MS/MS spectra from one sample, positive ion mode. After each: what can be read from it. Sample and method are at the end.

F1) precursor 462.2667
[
81.0700:9% (C6H9+);
86.0964:8% (C5H12N+);
95.0854:9% (C7H11+);
105.0699:8% (C8H9+);
107.0855:12% (C8H11+);
119.0856:9% (C9H11+);
121.1012:8% (C9H13+);
126.0220:100% (C2H8NO3S+);
133.1014:8% (C10H13+);
145.1013:11% (C11H13+);
147.1167:9% (C11H15+);
157.1011:9% (C12H13+);
159.1167:17% (C12H15+);
171.1167:9% (C13H15+);
185.1325:11% (C14H17+);
199.1482:20% (C15H19+);
208.0638:27% (C7H14NO4S+);
209.1324:33% (C16H17+);
211.1484:9% (C16H19+);
213.1637:19% (C16H21+);
227.1431:27% (C16H19O+);
227.1786:15% (C17H23+);
241.1948:10% (C18H25+);
319.2413:37% (C24H31+);
320.2447:11%;
337.2518:64% (C24H33O+);
338.2552:16%;
462.2671:55% (C26H40NO4S+ (precursor))
]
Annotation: Ion formula probably C26H40NO4S+. (p = 0.64). Observed at 3.1 min.

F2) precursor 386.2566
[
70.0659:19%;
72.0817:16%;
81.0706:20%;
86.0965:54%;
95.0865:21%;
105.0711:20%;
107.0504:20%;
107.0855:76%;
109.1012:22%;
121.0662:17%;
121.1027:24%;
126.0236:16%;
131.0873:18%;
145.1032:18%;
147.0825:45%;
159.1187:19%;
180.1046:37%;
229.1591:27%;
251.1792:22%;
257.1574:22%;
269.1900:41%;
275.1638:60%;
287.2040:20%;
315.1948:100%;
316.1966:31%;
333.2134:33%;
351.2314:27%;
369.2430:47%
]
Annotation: Ion formula probably C20H36NO6+. This scan alone may not settle the call. Observed at 3.2 min.

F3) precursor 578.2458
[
70.0660:8% (C4H8N+);
81.0708:8% (C6H9+);
86.0964:15% (C5H12N+);
105.0711:8% (C8H9+);
107.0868:10%;
109.1024:7% (C8H13+);
126.0220:96% (C2H8NO3S+);
133.1013:10% (C10H13+);
135.1186:7%;
145.1014:10% (C11H13+);
147.1173:8% (C11H15+);
159.1168:17% (C12H15+);
185.1353:10% (C11H21S+);
199.1515:15% (C12H23S+);
208.0638:27% (C7H14NO4S+);
209.1326:27% (C16H17+);
211.1482:13% (C16H19+);
213.1637:20% (C16H21+);
227.1431:26% (C16H19O+);
227.1828:11% (C14H27S+);
241.1945:9% (C18H25+);
319.2416:37% (C24H31+);
320.2459:11%;
337.2520:75% (C24H33O+);
338.2614:19%;
462.2670:100% (C22H40NO9+);
463.2708:38%;
464.2695:9%
]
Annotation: [M+H-H2O]+ of C26H45NO10S2; a weak lead is 3-Sulfocholyltaurine, CC(CCC(=O)NCCS(=O)(=O)O)C1CCC2C3C(O)CC4CC(OS(=O)(=O)O)CCC4(C)C3CC(O)C12C or something close to it. Class: Steroids and steroid derivatives. (p = 0.52). Observed at 3.2 min.
Ranked candidates: 0.20 3-Sulfocholyltaurine, CC(CCC(=O)NCCS(=O)(=O)O)C1CCC2C3C(O)CC4CC(OS(=O)(=O)O)CCC4(C)C3CC(O)C12C as [M+H-H2O]+; 0.07 CC(CCC(=O)NCCS(=O)(=O)O)C1CCC2C3C(OS(=O)(=O)O)CC4CC(O)CCC4(C)C3CC(O)C12C as [M+H-H2O]+; 0.06 CC(CCC(=O)NCCS(=O)(=O)O)C1CCC2C3C(O)C=C4CC(OS(=O)(=O)O)CCC4(C)C3CCC12C as [M+H]+; 0.67 something else

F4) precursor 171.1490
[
55.0550:7% (C4H7+);
57.0707:2%;
67.0548:3%;
69.0708:4% (C5H9+);
72.0446:51% (C3H6NO+);
83.0856:14% (C6H11+);
89.0709:88% (C3H9N2O+);
107.0865:2%;
107.9513:2%;
109.1023:4% (C8H13+);
122.0192:12%;
125.0976:2%;
130.9677:5%;
132.0048:2%;
148.9772:13%;
150.0141:24%;
171.1490:100% (C9H19N2O+ (precursor))
]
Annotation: [M+H]+ of C9H18N2O; best candidate, uncertain: 3-Cyclohexyl-1,1-dimethylurea, CN(C)C(=O)NC1CCCCC1. (p = 0.62). Observed at 3.2 min.
Ranked candidates for C9H18N2O [M+H]+: 0.62 3-Cyclohexyl-1,1-dimethylurea, CN(C)C(=O)NC1CCCCC1; 0.38 something else

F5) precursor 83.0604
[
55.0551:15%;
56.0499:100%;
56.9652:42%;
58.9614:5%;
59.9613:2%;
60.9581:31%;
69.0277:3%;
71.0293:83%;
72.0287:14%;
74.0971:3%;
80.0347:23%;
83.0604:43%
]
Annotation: Ion formula C4H7N2+; adduct and structure open. This scan alone may not settle the call. Much of the strong signal is not assigned to this ion. Observed at 3.3 min.

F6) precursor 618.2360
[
70.0660:4% (C4H8N+);
72.0817:2%;
84.0817:3%;
86.0965:5% (C5H12N+);
120.0810:3%;
136.0758:2%;
148.0039:100%;
149.0083:2%;
150.0016:4%;
319.2422:2%;
337.2518:5%;
359.2349:5%;
377.2443:3%;
395.2554:27%;
396.2592:6%;
413.2650:2%;
484.2491:16%;
485.2530:5%;
502.2603:19%;
503.2631:6%;
519.3825:4%;
520.2703:23% (C26H43NNaO6S+);
521.2736:8%;
522.2762:2%;
538.2809:5% (C26H45NNaO7S+)
]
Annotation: [M+Na]+ of C26H45NO10S2; a weak lead is 3-Sulfocholyltaurine, CC(CCC(=O)NCCS(=O)(=O)O)C1CCC2C3C(O)CC4CC(OS(=O)(=O)O)CCC4(C)C3CC(O)C12C or something close to it. This scan alone may not settle the call. (p = 0.51). Observed at 3.3 min.
Ranked candidates for C26H45NO10S2 [M+Na]+: 0.11 3-Sulfocholyltaurine, CC(CCC(=O)NCCS(=O)(=O)O)C1CCC2C3C(O)CC4CC(OS(=O)(=O)O)CCC4(C)C3CC(O)C12C; 0.07 CC(CCC(=O)NCCS(=O)(=O)O)C1CCC2C3C(OS(=O)(=O)O)CC4CC(O)CCC4(C)C3CC(O)C12C; 0.06 CC(CCC(=O)NCCS(=O)(=O)O)C1CCC2C3C(OS(=O)(=O)O)C(O)C4CC(O)CCC4(C)C3CCC12C; 0.76 something else

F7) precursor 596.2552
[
107.0855:9% (C8H11+);
126.0220:93% (C2H8NO3S+);
145.1012:8% (C11H13+);
157.1011:7% (C12H13+);
159.1167:14% (C12H15+);
185.1325:9% (C14H17+);
199.1481:18% (C15H19+);
208.0637:26% (C7H14NO4S+);
209.1324:34% (C16H17+);
211.1482:9% (C16H19+);
213.1637:17% (C16H21+);
225.1637:8% (C17H21+);
227.1430:30% (C16H19O+);
227.1782:14% (C17H23+);
241.1946:8% (C18H25+);
319.2413:39% (C24H31+);
320.2448:12%;
337.2518:73% (C24H33O+);
338.2550:21%;
344.1710:12%;
345.1786:36%;
346.1808:20%;
462.2671:100% (C22H40NO9+);
463.2704:35%;
464.2691:7%;
470.2636:13%;
471.2670:7%;
480.2777:12% (C22H42NO10+)
]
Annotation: [M+H]+ of C26H45NO10S2; a weak lead is 3-Sulfocholyltaurine, CC(CCC(=O)NCCS(=O)(=O)O)C1CCC2C3C(O)CC4CC(OS(=O)(=O)O)CCC4(C)C3CC(O)C12C or something close to it. Class: Steroids and steroid derivatives. (p = 0.52). Observed at 3.3 min.
Ranked candidates for C26H45NO10S2 [M+H]+: 0.40 3-Sulfocholyltaurine, CC(CCC(=O)NCCS(=O)(=O)O)C1CCC2C3C(O)CC4CC(OS(=O)(=O)O)CCC4(C)C3CC(O)C12C; 0.13 CC(CCC(=O)NCCS(=O)(=O)O)C1CCC2C3C(OS(=O)(=O)O)CC4CC(O)CCC4(C)C3CC(O)C12C; 0.06 CC(CCC(=O)NCCS(=O)(=O)O)C1CCC2C3C(OS(=O)(=O)O)C(O)C4CC(O)CCC4(C)C3CCC12C; 0.41 something else

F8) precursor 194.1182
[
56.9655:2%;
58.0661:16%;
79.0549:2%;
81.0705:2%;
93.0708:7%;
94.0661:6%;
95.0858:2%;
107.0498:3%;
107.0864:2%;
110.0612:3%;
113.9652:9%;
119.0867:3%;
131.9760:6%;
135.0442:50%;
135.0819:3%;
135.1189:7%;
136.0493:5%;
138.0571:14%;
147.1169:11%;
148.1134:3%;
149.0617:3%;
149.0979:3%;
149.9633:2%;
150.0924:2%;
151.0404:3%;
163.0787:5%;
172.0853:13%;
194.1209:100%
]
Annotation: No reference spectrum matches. Candidate ion formulas, none certain: C11H16NO2+, score 0.45. Precursor loses C3H9N to 135.0442. Fragments with one fitting formula: 147.1169 C11H15+, 119.0867 C9H11+, 110.0612 C6H8NO+, 107.0498 C7H7O+, 94.0661 C6H8N+, 93.0708 C7H9+, 58.0661 C3H8N+. Observed at 3.4 min.

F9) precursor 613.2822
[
107.0856:5% (C8H11+);
126.0221:52% (C2H8NO3S+);
145.1013:4% (C11H13+);
147.1169:4%;
159.1168:10% (C12H15+);
185.1327:5% (C14H17+);
199.1484:10% (C15H19+);
208.0639:17% (C7H14NO4S+);
209.1326:20%;
211.1482:5% (C16H19+);
213.1639:10% (C16H21+);
225.1637:5% (C17H21+);
227.1432:20% (C16H19O+);
227.1783:8% (C17H23+);
228.1464:4%;
241.1949:5% (C18H25+);
319.2415:28%;
320.2452:8%;
337.2520:55%;
338.2553:15%;
462.2675:100%;
463.2707:34%;
464.2687:6% (C22H42NO7S+);
480.2782:33%;
481.2814:11%;
498.2888:17% (C23H48NO6S2+);
499.2920:6%;
516.2987:6% (C26H46NO7S+)
]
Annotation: [M+NH4]+ of C26H45NO10S2; a weak lead is 3-Sulfocholyltaurine, CC(CCC(=O)NCCS(=O)(=O)O)C1CCC2C3C(O)CC4CC(OS(=O)(=O)O)CCC4(C)C3CC(O)C12C or something close to it. (p = 0.52). Observed at 3.4 min.
Ranked candidates for C26H45NO10S2 [M+NH4]+: 0.28 3-Sulfocholyltaurine, CC(CCC(=O)NCCS(=O)(=O)O)C1CCC2C3C(O)CC4CC(OS(=O)(=O)O)CCC4(C)C3CC(O)C12C; 0.14 CC(CCC(=O)NCCS(=O)(=O)O)C1CCC2C3C(OS(=O)(=O)O)CC4CC(O)CCC4(C)C3CC(O)C12C; 0.03 CC(CCC(=O)NCCS(=O)(=O)O)C1CCC2C3C(O)CC4CC(O)CCC4(C)C3CC(OS(=O)(=O)O)C12C (in silico); 0.55 something else

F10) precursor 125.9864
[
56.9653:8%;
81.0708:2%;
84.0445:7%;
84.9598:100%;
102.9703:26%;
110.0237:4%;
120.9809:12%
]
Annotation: Reads as calcium adduct ion (CaC3H4NO2+). (p = 0.65). Observed at 3.5 min.

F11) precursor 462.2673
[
81.0700:13% (C6H9+);
86.0965:8% (C5H12N+);
95.0856:9% (C7H11+);
105.0712:9%;
107.0868:13%;
119.0856:10% (C9H11+);
126.0221:100% (C2H8NO3S+);
133.1014:11% (C10H13+);
145.1013:13% (C11H13+);
147.1170:10% (C11H15+);
157.1033:11%;
159.1168:25% (C12H15+);
161.1324:9% (C12H17+);
171.1169:8% (C13H15+);
185.1328:12% (C14H17+);
199.1484:22% (C15H19+);
208.0638:26% (C7H14NO4S+);
209.1326:33% (C16H17+);
211.1483:8% (C16H19+);
213.1640:19% (C16H21+);
227.1433:32% (C16H19O+);
227.1831:12% (C14H27S+);
241.1951:10% (C18H25+);
319.2416:38% (C24H31+);
320.2449:12%;
337.2520:68% (C24H33O+);
338.2556:21%;
462.2674:60% (C26H40NO4S+ (precursor))
]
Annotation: Ion formula probably C26H40NO4S+. (p = 0.64). Observed at 3.5 min.

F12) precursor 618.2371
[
55.0550:2%;
70.0658:2%;
86.0965:6% (C5H12N+);
120.0823:2%;
131.0707:7% (C6H11O3+);
148.0040:100%;
150.0018:3%;
184.0275:4% (C4H10NO5S+);
238.0742:6% (C8H16NO5S+);
319.2455:2%;
337.2522:3%;
359.2413:3%;
377.2518:2%;
395.2559:28%;
396.2578:7%;
413.2746:2%;
484.2499:15%;
485.2511:5%;
502.2598:15%;
503.2606:4%;
520.2707:24% (C26H43NNaO6S+);
521.2728:8%;
538.2827:4% (C26H45NNaO7S+)
]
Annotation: [M+Na]+ of C26H45NO10S2; a weak lead is 3-Sulfocholyltaurine, CC(CCC(=O)NCCS(=O)(=O)O)C1CCC2C3C(O)CC4CC(OS(=O)(=O)O)CCC4(C)C3CC(O)C12C or something close to it. Class: Steroids and steroid derivatives. (p = 0.52). Observed at 3.5 min.
Ranked candidates for C26H45NO10S2 [M+Na]+: 0.14 3-Sulfocholyltaurine, CC(CCC(=O)NCCS(=O)(=O)O)C1CCC2C3C(O)CC4CC(OS(=O)(=O)O)CCC4(C)C3CC(O)C12C; 0.09 CC(CCC(=O)NCCS(=O)(=O)O)C1CCC2C3C(OS(=O)(=O)O)CC4CC(O)CCC4(C)C3CC(O)C12C; 0.07 CC(CCC(=O)NCCS(=O)(=O)O)C1CCC2C3C(OS(=O)(=O)O)C(O)C4CC(O)CCC4(C)C3CCC12C; 0.70 something else

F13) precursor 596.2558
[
81.0700:6% (C6H9+);
95.0855:7% (C7H11+);
107.0855:9% (C8H11+);
119.0856:7% (C9H11+);
126.0221:95% (C2H8NO3S+);
133.1013:7% (C10H13+);
145.1014:8% (C11H13+);
147.1170:8% (C11H15+);
157.1012:7% (C12H13+);
159.1168:17% (C12H15+);
185.1328:10% (C14H17+);
199.1483:17% (C15H19+);
208.0639:25% (C7H14NO4S+);
209.1326:33% (C16H17+);
211.1484:8% (C16H19+);
213.1639:17% (C16H21+);
225.1637:8% (C17H21+);
227.1431:31% (C16H19O+);
227.1782:13% (C17H23+);
241.1950:7% (C18H25+);
319.2415:40% (C24H31+);
320.2449:11%;
337.2520:74% (C24H33O+);
338.2553:21%;
462.2675:100%;
463.2708:33%;
464.2693:8%;
480.2776:12% (C22H42NO10+)
]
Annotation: [M+H]+ of C26H45NO10S2; a weak lead is 3-Sulfocholyltaurine, CC(CCC(=O)NCCS(=O)(=O)O)C1CCC2C3C(O)CC4CC(OS(=O)(=O)O)CCC4(C)C3CC(O)C12C or something close to it. (p = 0.52). Observed at 3.5 min.
Ranked candidates for C26H45NO10S2 [M+H]+: 0.40 3-Sulfocholyltaurine, CC(CCC(=O)NCCS(=O)(=O)O)C1CCC2C3C(O)CC4CC(OS(=O)(=O)O)CCC4(C)C3CC(O)C12C; 0.13 CC(CCC(=O)NCCS(=O)(=O)O)C1CCC2C3C(OS(=O)(=O)O)CC4CC(O)CCC4(C)C3CC(O)C12C; 0.06 CC(CCC(=O)NCCS(=O)(=O)O)C1CCC2C3C(OS(=O)(=O)O)C(O)C4CC(O)CCC4(C)C3CCC12C; 0.41 something else

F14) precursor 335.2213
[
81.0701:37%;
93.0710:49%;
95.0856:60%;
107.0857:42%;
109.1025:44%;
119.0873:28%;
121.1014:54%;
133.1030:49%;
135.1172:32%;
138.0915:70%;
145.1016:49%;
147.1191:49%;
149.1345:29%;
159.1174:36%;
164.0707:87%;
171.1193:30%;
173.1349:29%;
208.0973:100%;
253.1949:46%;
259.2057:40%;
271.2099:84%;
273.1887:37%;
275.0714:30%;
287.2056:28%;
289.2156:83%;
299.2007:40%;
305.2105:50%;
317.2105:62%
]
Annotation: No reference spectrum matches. Formula: undetermined. Precursor loses H2O to 317.2105, CH2O to 305.2105, 2 H2O to 299.2007, CH2O2 to 289.2156. Fragments with one fitting formula: 159.1174 C12H15+, 145.1016 C11H13+, 135.1172 C10H15+, 121.1014 C9H13+, 107.0857 C8H11+, 95.0856 C7H11+, 93.0710 C7H9+, 81.0701 C6H9+. Observed at 3.5 min.

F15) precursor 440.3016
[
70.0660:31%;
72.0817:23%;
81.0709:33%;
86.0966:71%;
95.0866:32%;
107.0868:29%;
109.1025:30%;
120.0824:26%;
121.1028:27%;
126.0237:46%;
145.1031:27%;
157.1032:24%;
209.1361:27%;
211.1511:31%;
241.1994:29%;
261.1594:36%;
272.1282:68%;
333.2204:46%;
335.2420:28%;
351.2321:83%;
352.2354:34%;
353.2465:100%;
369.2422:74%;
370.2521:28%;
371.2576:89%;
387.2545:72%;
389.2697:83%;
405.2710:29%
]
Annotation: Ion formula C24H42NO6+; adduct and structure open. Observed at 3.5 min.

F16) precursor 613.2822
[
107.0855:5% (C8H11+);
126.0221:52% (C2H8NO3S+);
145.1014:4% (C11H13+);
147.1169:4% (C11H15+);
159.1169:10% (C12H15+);
161.1322:4%;
185.1326:5% (C14H17+);
199.1484:10% (C15H19+);
208.0639:18% (C7H14NO4S+);
209.1326:20%;
211.1483:5% (C16H19+);
213.1638:9% (C16H21+);
225.1638:4% (C17H21+);
227.1431:21% (C16H19O+);
227.1783:8% (C17H23+);
241.1950:5% (C18H25+);
319.2415:27%;
320.2451:8%;
337.2520:56%;
338.2553:14%;
462.2675:100%;
463.2708:33%;
464.2687:6% (C22H42NO7S+);
480.2783:36%;
481.2816:12%;
498.2891:17% (C23H48NO6S2+);
499.2927:5%;
516.2997:6% (C26H46NO7S+)
]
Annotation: [M+NH4]+ of C26H45NO10S2; a weak lead is 3-Sulfocholyltaurine, CC(CCC(=O)NCCS(=O)(=O)O)C1CCC2C3C(O)CC4CC(OS(=O)(=O)O)CCC4(C)C3CC(O)C12C or something close to it. Class: Steroids and steroid derivatives. (p = 0.52). Observed at 3.6 min.
Ranked candidates for C26H45NO10S2 [M+NH4]+: 0.28 3-Sulfocholyltaurine, CC(CCC(=O)NCCS(=O)(=O)O)C1CCC2C3C(O)CC4CC(OS(=O)(=O)O)CCC4(C)C3CC(O)C12C; 0.14 CC(CCC(=O)NCCS(=O)(=O)O)C1CCC2C3C(OS(=O)(=O)O)CC4CC(O)CCC4(C)C3CC(O)C12C; 0.03 CC(CCC(=O)NCCS(=O)(=O)O)C1CCC2C3C(O)CC4CC(O)CCC4(C)C3CC(OS(=O)(=O)O)C12C (in silico); 0.55 something else

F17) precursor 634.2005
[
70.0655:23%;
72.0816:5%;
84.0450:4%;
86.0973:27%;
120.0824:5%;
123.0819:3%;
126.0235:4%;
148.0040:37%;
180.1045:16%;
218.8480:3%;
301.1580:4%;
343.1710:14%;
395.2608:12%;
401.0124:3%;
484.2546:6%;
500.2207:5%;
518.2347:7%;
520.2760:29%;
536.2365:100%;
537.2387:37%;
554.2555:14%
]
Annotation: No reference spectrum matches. Formula: undetermined. Fragments with one fitting formula: 86.0973 C5H12N+, 72.0816 C4H10N+, 70.0655 C4H8N+. Commonly read as 86.0973 (leucine or isoleucine immonium), 70.0655 (proline immonium), though other structures fit. Observed at 3.6 min.

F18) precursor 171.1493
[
55.0547:9% (C4H7+);
69.0707:2%;
72.0446:59% (C3H6NO+);
79.0550:4% (C6H7+);
83.0856:19% (C6H11+);
86.0971:2%;
89.0709:96% (C3H9N2O+);
90.0752:5%;
97.1020:2%;
99.0043:2%;
100.1129:4% (C6H14N+);
107.9513:2%;
109.1019:2%;
111.0812:4% (C7H11O+);
122.0194:20%;
125.9626:5%;
130.9680:6%;
132.0055:6%;
148.9773:20%;
150.0142:39%;
171.1492:100% (C9H19N2O+ (precursor))
]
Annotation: [M+H]+ of C9H18N2O; best candidate, uncertain: 3-Cyclohexyl-1,1-dimethylurea, CN(C)C(=O)NC1CCCCC1. (p = 0.62). Observed at 3.6 min.
Ranked candidates for C9H18N2O [M+H]+: 0.62 3-Cyclohexyl-1,1-dimethylurea, CN(C)C(=O)NC1CCCCC1; 0.38 something else

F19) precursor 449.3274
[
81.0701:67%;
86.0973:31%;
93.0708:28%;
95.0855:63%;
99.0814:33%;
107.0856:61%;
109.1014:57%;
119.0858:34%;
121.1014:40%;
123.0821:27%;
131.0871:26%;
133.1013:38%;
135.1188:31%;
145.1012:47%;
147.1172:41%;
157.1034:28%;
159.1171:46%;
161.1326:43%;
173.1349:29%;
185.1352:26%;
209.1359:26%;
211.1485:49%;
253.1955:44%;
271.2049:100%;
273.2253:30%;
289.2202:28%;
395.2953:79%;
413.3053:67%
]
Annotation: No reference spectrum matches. Formula: undetermined. Precursor loses 2 H2O to 413.3053, 3 H2O to 395.2953. Fragments with one fitting formula: 161.1326 C12H17+, 159.1171 C12H15+, 147.1172 C11H15+, 145.1012 C11H13+, 133.1013 C10H13+, 121.1014 C9H13+, 119.0858 C9H11+, 109.1014 C8H13+, 107.0856 C8H11+, 99.0814 C6H11O+, 95.0855 C7H11+, 93.0708 C7H9+, 86.0973 C5H12N+, 81.0701 C6H9+. Commonly read as 86.0973 (leucine or isoleucine immonium), though other structures fit. Observed at 3.6 min.

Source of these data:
Organism: Mus musculus
Instrument: Q-Exactive
Preparation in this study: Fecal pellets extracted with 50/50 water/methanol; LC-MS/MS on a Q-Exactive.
Run details: medium: high-fat diet; latitude and longitude as deposited: 32.84 N, 117.26 W; genotype: LDLR knockout; cage: 4; time: collection 7; treatment: room air control; extract: 50/50 water/methanol; material: feces; setting: On counter; dose: 8 weeks
Data set: Mouse Fecal Metabolites
